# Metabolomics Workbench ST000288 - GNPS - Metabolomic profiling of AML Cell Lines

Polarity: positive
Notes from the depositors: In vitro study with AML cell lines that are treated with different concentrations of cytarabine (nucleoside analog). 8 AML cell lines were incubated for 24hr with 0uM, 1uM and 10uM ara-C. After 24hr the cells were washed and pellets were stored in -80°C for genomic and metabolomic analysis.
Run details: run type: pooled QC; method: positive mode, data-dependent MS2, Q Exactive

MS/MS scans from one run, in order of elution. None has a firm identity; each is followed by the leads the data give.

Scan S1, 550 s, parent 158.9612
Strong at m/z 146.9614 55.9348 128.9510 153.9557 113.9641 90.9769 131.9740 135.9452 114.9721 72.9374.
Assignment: Reads as inorganic or metal-containing ion.

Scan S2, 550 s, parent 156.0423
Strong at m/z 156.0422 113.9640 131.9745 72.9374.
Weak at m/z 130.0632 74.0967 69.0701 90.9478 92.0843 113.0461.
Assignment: Unknown.

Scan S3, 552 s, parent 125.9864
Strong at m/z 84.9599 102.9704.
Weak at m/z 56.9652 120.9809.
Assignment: Probably not a sample metabolite as such: calcium adduct ion, CaC3H4NO2+.

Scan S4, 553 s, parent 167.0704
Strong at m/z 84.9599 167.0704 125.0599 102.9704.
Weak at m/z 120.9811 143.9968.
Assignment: C9H11O3+; most likely C9H10O3 as [M+H]+. No structure assigned. Much of the strong signal is not assigned to this ion.

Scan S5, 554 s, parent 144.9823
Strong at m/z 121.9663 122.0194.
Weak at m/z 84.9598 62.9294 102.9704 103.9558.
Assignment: Reads as inorganic or metal-containing ion.

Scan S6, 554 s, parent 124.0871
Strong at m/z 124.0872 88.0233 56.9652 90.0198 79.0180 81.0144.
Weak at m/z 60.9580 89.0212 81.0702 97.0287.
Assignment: Best ion formula, uncertain: C6H10N3+. This spectrum alone may not be enough to confirm it. Much of the strong signal is not assigned to this ion.

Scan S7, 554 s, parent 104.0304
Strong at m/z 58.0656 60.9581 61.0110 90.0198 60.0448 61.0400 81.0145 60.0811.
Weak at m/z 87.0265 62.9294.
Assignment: Unassigned.

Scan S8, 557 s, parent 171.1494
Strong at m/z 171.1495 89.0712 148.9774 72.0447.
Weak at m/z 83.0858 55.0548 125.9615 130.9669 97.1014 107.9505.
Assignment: [M+H]+ of C9H18N2O; a weak lead is 3-Cyclohexyl-1,1-dimethylurea, CN(C)C(=O)NC1CCCCC1 or something close to it.
Peak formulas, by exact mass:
55.0548 C4H7+
72.0447 C3H6NO+ loss of C6H13N
83.0858 C6H11+ loss of C3H8N2O
89.0712 C3H9N2O+ loss of C6H10
97.1014 C7H13+ loss of C2H6N2O
171.1495 C9H19N2O+ (precursor)
Possible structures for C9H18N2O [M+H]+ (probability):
3-Cyclohexyl-1,1-dimethylurea, CN(C)C(=O)NC1CCCCC1 24%
something else 76%

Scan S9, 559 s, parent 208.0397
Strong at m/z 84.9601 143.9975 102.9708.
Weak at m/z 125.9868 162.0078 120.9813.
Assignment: Probably not a sample metabolite as such: calcium adduct ion, CaC7H10N3O2+.

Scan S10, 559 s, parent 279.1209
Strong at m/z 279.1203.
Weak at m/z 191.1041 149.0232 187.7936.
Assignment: Best ion formula, uncertain: C13H20NaO5+.
Peak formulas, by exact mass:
149.0232 C8H5O3+
191.1041 C10H16NaO2+ loss of C3H4O3
279.1203 C13H20NaO5+ (precursor)

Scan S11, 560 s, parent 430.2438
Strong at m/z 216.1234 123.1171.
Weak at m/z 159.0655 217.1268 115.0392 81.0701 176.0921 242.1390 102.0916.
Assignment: Likely COC(=O)CCC(=O)OCCN1C(C)(C)CC(OC(=O)CCC(=O)OC)CC1(C)C (C21H35NO8, [M+H]+). Likely class: Carboxylic acids and derivatives.
Peak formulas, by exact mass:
81.0701 C6H9+
102.0916 C5H12NO+
115.0392 C5H7O3+
123.1171 C9H15+
159.0655 C7H11O4+
176.0921 C7H14NO4+
216.1234 C10H18NO4+
242.1390 C12H20NO4+
Possible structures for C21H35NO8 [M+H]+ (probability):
COC(=O)CCC(=O)OCCN1C(C)(C)CC(OC(=O)CCC(=O)OC)CC1(C)C 78%
something else 22%

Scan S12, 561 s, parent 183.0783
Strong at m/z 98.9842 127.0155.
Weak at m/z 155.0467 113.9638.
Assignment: Likely Triethyl phosphate, CCOP(=O)(OCC)OCC or a close isomer (C6H15O4P, [M+H]+). Likely class: Organic phosphoric acids and derivatives.
Peak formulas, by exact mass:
98.9842 H4O4P+ loss of C6H12
127.0155 C2H8O4P+ loss of C4H8
155.0467 C4H12O4P+ loss of C2H4
Possible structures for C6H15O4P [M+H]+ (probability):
Triethyl phosphate, CCOP(=O)(OCC)OCC 49%
something else 51%

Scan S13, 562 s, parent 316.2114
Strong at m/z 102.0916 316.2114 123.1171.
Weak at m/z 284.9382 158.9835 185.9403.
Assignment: C16H30NO5+; most likely C16H29NO5 as [M+H]+. No structure assigned. A better scan would help confirm this.
Peak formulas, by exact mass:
102.0916 C5H12NO+
123.1171 C9H15+
316.2114 C16H30NO5+ (precursor)
Possible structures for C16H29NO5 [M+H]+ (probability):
COC(=O)CCC(=O)OCCN1C(C)(C)CC(O)CC1(C)C 9%
CC1(C)CC(OC(=O)CCCC(=O)O)CC(C)(C)N1CCO (in silico) 3%
something else 88%

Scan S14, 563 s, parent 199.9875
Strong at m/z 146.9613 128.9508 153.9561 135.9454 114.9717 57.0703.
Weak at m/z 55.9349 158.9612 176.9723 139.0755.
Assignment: Reads as inorganic or metal-containing ion.

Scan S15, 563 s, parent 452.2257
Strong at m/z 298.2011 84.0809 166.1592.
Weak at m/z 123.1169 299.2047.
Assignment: [M+Na]+ of C21H35NO8; best candidate, uncertain: COC(=O)CCC(=O)OCCN1C(C)(C)CC(OC(=O)CCC(=O)OC)CC1(C)C.
Peak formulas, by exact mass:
84.0809 C5H10N+
123.1169 C9H15+
166.1592 C11H20N+
298.2011 C16H28NO4+
Possible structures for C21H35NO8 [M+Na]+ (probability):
COC(=O)CCC(=O)OCCN1C(C)(C)CC(OC(=O)CCC(=O)OC)CC1(C)C 52%
something else 48%

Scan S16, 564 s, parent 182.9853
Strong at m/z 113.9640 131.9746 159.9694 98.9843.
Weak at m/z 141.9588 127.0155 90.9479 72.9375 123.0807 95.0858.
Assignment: Probably not a sample metabolite as such: iron adduct ion, FeC5H7N2O2+.

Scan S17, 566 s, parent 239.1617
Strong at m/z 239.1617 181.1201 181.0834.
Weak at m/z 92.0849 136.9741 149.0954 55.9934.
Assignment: C12H24NaO3+; most likely C12H24O3 as [M+Na]+. No structure assigned.
Peak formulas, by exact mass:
181.0834 C8H14NaO3+ loss of C4H10
181.1201 C9H18NaO2+ loss of C3H6O
239.1617 C12H24NaO3+ (precursor)
Possible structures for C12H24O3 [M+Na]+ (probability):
2-hydroxylauric acid, CCCCCCCCCCC(O)C(=O)O 46%
something else 54%

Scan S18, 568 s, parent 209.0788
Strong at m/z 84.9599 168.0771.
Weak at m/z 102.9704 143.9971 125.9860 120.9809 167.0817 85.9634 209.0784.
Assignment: Unknown.

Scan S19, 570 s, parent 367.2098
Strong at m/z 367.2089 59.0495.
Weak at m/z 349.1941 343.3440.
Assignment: Ion formula C18H32NaO6+; adduct and structure open. A better scan would help confirm this.
Peak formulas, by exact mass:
59.0495 C3H7O+
367.2089 C18H32NaO6+ (precursor)
Possible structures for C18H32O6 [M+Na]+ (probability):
bis(2-hydroxypropyl) 2-[(E)-oct-2-enyl]butanedioate, CCCCCC=CCC(CC(=O)OCC(C)O)C(=O)OCC(C)O 5%
bis(2-hydroxypropyl) 2-[(E)-oct-3-enyl]butanedioate, CCCCC=CCCC(CC(=O)OCC(C)O)C(=O)OCC(C)O 4%
bis(2-hydroxypropyl) 2-[(E)-oct-4-enyl]butanedioate, CCCC=CCCCC(CC(=O)OCC(C)O)C(=O)OCC(C)O 3%
bis(2-hydroxypropyl) 2-[(E)-oct-5-enyl]butanedioate, CCC=CCCCCC(CC(=O)OCC(C)O)C(=O)OCC(C)O 3%
bis(2-hydroxypropyl) 2-[(E)-oct-6-enyl]butanedioate, CC=CCCCCCC(CC(=O)OCC(C)O)C(=O)OCC(C)O 3%
something else 82%

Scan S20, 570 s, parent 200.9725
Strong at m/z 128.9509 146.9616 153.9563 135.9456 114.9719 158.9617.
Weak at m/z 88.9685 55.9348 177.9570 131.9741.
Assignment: Reads as inorganic or metal-containing ion.

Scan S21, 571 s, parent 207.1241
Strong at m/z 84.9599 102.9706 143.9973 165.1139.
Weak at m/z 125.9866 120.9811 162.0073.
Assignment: Best ion formula, uncertain: C10H15N4O+. This spectrum alone may not be enough to confirm it. Much of the strong signal is not assigned to this ion.

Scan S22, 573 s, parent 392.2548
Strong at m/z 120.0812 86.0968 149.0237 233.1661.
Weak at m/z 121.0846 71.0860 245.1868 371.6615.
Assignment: [M+H]+ of C21H33N3O4; a weak lead is Phe-Leu-Ile, CCC(C)C(NC(=O)C(CC(C)C)NC(=O)C(N)Cc1ccccc1)C(=O)O or something close to it. Likely class: Polypeptides.
Peak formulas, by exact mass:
71.0860 C5H11+
86.0968 C5H12N+
120.0812 C8H10N+
149.0237 C8H5O3+
233.1661 C14H21N2O+
245.1868 C12H25N2O3+

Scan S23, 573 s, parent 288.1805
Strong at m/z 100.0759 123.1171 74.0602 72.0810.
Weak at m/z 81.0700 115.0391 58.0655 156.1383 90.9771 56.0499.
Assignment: Likely COC(=O)CCC(=O)OC1CC(C)(C)N(O)C(C)(C)C1 (C14H25NO5, [M+H]+).
Peak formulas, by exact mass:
56.0499 C3H6N+
58.0655 C3H8N+
72.0810 C4H10N+
74.0602 C3H8NO+
81.0700 C6H9+
100.0759 C5H10NO+
115.0391 C5H7O3+
123.1171 C9H15+
156.1383 C9H18NO+
Possible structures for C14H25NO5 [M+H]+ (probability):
COC(=O)CCC(=O)OC1CC(C)(C)N(O)C(C)(C)C1 73%
something else 27%

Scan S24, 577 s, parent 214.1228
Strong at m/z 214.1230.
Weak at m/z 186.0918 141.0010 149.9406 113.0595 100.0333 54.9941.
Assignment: C14H16NO+; most likely C14H15NO as [M+H]+. No structure assigned.
Peak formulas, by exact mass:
186.0918 C12H12NO+ loss of C2H4
214.1230 C14H16NO+ (precursor)

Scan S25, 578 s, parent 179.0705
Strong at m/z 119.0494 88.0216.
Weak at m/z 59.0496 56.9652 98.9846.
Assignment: C10H11O3+; most likely C10H10O3 as [M+H]+. No structure assigned.
Peak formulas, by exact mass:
59.0496 C3H7O+
119.0494 C8H7O+ loss of C2H4O2

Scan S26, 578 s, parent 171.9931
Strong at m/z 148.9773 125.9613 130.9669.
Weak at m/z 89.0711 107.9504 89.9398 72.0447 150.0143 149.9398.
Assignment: Reads as inorganic or metal-containing ion.

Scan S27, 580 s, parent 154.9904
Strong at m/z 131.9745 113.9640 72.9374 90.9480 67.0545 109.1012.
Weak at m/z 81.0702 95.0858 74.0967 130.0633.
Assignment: Reads as inorganic or metal-containing ion.

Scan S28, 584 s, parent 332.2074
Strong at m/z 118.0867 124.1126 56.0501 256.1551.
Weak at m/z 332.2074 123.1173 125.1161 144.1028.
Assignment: C16H30NO6+; most likely C16H29NO6 as [M+H]+. No structure assigned.
Peak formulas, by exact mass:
56.0501 C3H6N+
118.0867 C5H12NO2+
123.1173 C9H15+
124.1126 C8H14N+
144.1028 C7H14NO2+
256.1551 C13H22NO4+ loss of C3H8O2
332.2074 C16H30NO6+ (precursor)

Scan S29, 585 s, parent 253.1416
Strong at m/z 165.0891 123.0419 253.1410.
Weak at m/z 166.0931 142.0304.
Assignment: C12H22NaO4+; most likely C12H22O4 as [M+Na]+. No structure assigned.
Peak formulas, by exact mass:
123.0419 C5H8NaO2+
165.0891 C8H14NaO2+ loss of C4H8O2
253.1410 C12H22NaO4+ (precursor)
Possible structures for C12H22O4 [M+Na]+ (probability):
Diisopropyl adipate, CC(C)OC(=O)CCCCC(=O)OC(C)C 39%
Diethyl suberate, CCOC(=O)CCCCCCC(=O)OCC 3%
something else 58%

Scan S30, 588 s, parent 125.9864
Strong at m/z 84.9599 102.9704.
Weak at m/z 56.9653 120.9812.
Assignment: Probably not a sample metabolite as such: calcium adduct ion, CaC3H4NO2+.

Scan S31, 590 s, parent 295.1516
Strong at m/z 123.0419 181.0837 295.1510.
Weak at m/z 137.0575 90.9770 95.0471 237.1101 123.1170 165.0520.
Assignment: Best ion formula, uncertain: C14H24NaO5+.
Peak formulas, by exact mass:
95.0471 C4H8NaO+
123.0419 C5H8NaO2+
123.1170 C9H15+
137.0575 C6H10NaO2+
165.0520 C7H10NaO3+
181.0837 C8H14NaO3+
237.1101 C11H18NaO4+ loss of C3H6O
295.1510 C14H24NaO5+ (precursor)

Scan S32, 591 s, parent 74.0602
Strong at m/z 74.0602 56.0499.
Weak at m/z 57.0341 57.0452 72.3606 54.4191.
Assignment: C3H8NO+; most likely C3H7NO as [M+H]+. No structure assigned. A better scan would help confirm this.
Peak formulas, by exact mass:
56.0499 C3H6N+ loss of H2O
57.0341 C3H5O+ loss of NH3
74.0602 C3H8NO+ (precursor)
Possible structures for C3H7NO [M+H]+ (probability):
Aminoacetone, CC(=O)CN 37%
Acetone oxime, CC(C)=NO 6%
N-Methylacetamide, CNC(C)=O 3%
3-Aminopropanal, NCCC=O 3%
something else 51%

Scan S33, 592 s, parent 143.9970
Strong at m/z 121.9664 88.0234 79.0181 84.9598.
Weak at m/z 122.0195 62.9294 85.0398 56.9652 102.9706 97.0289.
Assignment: Unknown.

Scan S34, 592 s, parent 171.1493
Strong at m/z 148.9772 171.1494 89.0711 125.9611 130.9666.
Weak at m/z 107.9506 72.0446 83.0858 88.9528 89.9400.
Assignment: Best ion formula, uncertain: C9H19N2O+. Much of the strong signal is not assigned to this ion.
